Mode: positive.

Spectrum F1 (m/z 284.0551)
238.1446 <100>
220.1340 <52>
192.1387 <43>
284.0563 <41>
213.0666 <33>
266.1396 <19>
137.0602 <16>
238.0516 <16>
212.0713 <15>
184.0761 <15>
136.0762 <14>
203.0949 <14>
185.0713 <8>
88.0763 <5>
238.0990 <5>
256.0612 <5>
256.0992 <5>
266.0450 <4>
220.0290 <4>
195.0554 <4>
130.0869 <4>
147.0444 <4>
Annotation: Tentative composition C15H10NO5+. Some main peaks are unassigned, so the spectrum may be mixed. RT 9.9 min.

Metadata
Source given for the study: cereal vinegar sediment (food)
Mass spectrometer: Q Exactive HF-X
Sample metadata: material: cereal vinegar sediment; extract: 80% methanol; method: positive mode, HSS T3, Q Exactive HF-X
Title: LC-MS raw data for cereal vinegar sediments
